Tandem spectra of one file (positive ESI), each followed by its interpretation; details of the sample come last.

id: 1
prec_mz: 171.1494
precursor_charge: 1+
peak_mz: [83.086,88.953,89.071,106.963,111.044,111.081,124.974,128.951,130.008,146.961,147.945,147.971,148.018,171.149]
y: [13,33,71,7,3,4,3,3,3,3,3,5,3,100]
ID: Low-mass fragments fit 111.081 C7H11O+, 89.071 C3H9N2O+, 83.086 C6H11+. RT = 805 s

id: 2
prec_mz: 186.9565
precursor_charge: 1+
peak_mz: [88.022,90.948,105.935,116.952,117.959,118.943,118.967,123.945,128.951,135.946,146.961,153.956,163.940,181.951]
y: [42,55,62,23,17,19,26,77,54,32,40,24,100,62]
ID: Reads as inorganic or metal-containing ion. Estimated probability 0.80. RT = 810 s

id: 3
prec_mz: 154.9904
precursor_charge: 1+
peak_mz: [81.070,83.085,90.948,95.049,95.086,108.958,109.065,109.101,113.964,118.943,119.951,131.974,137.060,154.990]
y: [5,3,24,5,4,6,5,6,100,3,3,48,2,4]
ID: Reads as iron adduct ion (FeC4H7N2O+). Estimated probability 0.92. RT = 810 s

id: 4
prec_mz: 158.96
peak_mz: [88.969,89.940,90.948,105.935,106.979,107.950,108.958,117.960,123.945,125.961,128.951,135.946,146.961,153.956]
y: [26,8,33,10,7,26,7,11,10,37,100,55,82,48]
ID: Reads as inorganic or metal-containing ion. Estimated probability 0.80. RT = 799 s

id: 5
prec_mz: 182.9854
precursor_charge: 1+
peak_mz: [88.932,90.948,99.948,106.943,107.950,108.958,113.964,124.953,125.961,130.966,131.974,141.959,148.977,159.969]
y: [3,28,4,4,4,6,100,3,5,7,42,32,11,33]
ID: Reads as iron adduct ion (FeC5H7N2O2+). Estimated probability 0.91. RT = 808 s

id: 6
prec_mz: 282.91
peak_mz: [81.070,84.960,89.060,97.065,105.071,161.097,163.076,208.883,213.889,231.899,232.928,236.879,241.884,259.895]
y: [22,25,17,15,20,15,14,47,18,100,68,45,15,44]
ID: Reads as inorganic or metal-containing ion. Estimated probability 0.80. RT = 794 s

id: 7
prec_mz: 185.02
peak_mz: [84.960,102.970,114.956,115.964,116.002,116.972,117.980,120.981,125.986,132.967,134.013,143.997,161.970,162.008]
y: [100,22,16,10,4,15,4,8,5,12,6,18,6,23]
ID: Reads as inorganic or metal-containing ion. Estimated probability 0.80. RT = 799 s

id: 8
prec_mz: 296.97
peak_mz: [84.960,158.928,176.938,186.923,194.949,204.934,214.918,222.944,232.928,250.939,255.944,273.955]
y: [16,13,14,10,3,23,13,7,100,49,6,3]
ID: Reads as inorganic or metal-containing ion. Estimated probability 0.80. RT = 796 s

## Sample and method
Source given for the study: environmental samples
MS platform: Q Exactive
Study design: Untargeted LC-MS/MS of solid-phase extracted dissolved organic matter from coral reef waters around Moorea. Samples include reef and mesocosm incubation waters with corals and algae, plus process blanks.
Setting: coral reef, Moorea
Extract: solid-phase extraction (PPL)
Material: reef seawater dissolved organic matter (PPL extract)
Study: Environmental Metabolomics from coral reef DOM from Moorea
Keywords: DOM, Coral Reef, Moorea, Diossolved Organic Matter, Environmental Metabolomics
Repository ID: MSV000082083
